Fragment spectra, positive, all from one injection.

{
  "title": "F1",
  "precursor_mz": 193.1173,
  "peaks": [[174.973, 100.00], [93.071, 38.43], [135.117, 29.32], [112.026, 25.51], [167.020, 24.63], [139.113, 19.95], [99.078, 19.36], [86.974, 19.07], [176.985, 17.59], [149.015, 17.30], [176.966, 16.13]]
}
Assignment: No annotation. tR 405 s.

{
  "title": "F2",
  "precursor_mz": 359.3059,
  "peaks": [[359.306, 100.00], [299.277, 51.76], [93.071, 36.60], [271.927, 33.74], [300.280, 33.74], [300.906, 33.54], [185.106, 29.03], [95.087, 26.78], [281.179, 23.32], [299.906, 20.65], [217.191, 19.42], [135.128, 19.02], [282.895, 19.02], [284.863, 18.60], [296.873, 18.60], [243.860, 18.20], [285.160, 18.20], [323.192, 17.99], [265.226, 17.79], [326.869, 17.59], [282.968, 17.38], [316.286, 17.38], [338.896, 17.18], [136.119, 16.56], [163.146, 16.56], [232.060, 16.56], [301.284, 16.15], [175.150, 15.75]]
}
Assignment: Ion formula C23H39N2O+; adduct and structure open. A better scan would help confirm this. Some main peaks are unassigned, so the spectrum may be mixed. tR 409 s.

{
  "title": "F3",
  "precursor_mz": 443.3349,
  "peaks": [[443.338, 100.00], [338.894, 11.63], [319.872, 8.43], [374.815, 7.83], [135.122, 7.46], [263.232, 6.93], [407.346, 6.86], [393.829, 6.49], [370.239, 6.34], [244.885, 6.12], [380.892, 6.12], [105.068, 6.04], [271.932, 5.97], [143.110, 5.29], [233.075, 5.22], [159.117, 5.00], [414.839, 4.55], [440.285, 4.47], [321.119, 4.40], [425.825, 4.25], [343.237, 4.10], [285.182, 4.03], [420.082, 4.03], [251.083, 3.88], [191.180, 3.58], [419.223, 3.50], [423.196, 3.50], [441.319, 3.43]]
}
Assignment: Ion formula C23H48NaO6+; adduct and structure open. This ion alone may not settle the call. tR 415 s.

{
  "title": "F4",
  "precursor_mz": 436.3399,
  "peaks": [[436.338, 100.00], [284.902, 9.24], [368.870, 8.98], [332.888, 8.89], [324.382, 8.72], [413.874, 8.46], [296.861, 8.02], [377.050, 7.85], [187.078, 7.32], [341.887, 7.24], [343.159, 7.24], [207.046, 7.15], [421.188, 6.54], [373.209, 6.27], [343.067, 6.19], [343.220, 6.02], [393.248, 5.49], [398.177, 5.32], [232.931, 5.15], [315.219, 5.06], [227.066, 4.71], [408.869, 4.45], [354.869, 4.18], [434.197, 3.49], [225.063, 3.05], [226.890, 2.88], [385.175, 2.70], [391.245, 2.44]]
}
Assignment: Ion formula C24H47NNaO4+; adduct and structure open. This ion alone may not settle the call. tR 416 s.

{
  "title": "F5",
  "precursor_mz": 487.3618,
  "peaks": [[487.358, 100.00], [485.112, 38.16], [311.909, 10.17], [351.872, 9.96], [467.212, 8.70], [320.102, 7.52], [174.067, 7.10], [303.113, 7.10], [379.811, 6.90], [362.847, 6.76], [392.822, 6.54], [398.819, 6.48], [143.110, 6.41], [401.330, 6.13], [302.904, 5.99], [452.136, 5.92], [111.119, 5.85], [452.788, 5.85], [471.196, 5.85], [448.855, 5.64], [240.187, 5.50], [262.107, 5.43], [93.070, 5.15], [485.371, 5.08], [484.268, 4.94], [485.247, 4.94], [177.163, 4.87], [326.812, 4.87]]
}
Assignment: No annotation. tR 421 s.

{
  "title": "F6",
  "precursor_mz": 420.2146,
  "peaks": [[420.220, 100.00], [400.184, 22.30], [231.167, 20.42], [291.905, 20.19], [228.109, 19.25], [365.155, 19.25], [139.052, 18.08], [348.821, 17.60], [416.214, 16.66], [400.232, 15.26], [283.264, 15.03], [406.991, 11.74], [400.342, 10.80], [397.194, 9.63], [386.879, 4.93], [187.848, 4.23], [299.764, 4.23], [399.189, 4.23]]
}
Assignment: Tentative composition C24H31NNaO4+. This ion alone may not settle the call. Some main peaks are unassigned, so the spectrum may be mixed. tR 429 s.

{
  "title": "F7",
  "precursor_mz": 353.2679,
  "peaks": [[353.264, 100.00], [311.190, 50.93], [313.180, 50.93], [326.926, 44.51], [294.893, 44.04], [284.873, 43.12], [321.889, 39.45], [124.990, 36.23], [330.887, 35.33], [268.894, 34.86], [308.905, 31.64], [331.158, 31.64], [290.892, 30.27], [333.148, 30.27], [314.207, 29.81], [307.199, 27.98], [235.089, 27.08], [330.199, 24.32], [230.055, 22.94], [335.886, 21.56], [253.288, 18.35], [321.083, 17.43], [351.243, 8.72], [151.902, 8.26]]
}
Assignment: Ion formula C19H38NaO4+; adduct and structure open. This ion alone may not settle the call. Some main peaks are unassigned, so the spectrum may be mixed. tR 429 s.

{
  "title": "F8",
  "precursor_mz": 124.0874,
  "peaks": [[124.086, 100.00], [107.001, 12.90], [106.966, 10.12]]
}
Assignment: Ion formula C6H10N3+; adduct and structure open. A better scan would help confirm this. tR 448 s.

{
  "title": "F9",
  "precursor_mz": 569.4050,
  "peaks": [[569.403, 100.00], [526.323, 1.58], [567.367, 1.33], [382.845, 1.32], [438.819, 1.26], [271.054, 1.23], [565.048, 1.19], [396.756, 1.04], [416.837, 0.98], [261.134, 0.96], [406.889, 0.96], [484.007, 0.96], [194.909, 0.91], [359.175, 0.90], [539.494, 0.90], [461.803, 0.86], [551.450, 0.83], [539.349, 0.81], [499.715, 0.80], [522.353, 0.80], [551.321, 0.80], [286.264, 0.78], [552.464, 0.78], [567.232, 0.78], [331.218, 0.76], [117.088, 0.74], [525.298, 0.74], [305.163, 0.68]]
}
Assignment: Ion formula C30H58NaO8+; adduct and structure open. This ion alone may not settle the call. tR 465 s.

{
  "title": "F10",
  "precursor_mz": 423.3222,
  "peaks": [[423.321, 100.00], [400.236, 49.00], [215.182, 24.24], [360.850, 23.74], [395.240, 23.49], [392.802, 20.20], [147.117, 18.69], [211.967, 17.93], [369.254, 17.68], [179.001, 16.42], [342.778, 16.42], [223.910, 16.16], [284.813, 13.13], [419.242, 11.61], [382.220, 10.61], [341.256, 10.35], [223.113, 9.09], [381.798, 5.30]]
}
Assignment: Tentative composition C27H44NaO2+. This ion alone may not settle the call. Some main peaks are unassigned, so the spectrum may be mixed. tR 492 s.

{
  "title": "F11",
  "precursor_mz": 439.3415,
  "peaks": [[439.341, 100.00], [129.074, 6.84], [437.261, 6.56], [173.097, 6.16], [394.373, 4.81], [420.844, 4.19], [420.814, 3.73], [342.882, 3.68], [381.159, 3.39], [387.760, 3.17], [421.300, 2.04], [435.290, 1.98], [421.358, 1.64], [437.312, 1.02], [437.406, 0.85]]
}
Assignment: Ion formula C24H48NaO5+; adduct and structure open. This ion alone may not settle the call. tR 495 s.

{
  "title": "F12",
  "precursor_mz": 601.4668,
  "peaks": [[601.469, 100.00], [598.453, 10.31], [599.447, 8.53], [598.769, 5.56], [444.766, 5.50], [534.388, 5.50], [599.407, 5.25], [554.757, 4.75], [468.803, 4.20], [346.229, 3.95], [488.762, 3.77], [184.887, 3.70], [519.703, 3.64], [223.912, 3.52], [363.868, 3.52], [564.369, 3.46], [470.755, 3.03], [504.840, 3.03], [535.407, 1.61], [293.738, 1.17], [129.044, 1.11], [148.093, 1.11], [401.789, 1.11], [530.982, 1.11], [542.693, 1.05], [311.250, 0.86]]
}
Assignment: Tentative composition C32H66NaO8+. This ion alone may not settle the call. tR 499 s.

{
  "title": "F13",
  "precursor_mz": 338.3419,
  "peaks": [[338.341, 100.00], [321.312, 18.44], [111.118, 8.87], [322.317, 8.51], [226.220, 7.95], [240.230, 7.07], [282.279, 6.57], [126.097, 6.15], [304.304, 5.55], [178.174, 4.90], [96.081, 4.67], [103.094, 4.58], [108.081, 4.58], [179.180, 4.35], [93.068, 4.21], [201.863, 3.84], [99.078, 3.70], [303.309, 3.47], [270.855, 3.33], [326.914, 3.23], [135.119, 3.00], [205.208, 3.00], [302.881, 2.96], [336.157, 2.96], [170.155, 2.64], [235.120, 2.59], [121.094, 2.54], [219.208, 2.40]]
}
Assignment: Tentative composition C22H44NO+. tR 503 s.

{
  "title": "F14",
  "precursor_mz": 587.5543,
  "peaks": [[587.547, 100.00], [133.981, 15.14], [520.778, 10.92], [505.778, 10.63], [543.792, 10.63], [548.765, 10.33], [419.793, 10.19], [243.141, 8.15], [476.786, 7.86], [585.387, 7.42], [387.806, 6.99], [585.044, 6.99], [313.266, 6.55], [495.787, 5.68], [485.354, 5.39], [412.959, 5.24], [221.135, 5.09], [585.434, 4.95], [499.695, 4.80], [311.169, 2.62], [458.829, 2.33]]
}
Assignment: Ion formula C36H72N2NaO2+; adduct and structure open. This ion alone may not settle the call. tR 510 s.

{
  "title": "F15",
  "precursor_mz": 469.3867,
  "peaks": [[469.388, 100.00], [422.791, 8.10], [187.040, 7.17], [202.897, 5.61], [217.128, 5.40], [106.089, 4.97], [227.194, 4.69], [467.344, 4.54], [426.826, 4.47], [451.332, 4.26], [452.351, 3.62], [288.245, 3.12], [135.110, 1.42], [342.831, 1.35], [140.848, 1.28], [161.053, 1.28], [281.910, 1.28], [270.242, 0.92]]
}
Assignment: Ion formula C26H54NaO5+; adduct and structure open. This ion alone may not settle the call. tR 513 s.

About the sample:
Source: Homo sapiens
MS platform: maXis
Method: C18 reverse phase, ESI positive, maXis
Extract: ethanol-water 1:1
Material: facial skin swab
Clinical group: healthy
Study: Shiseido skin samples
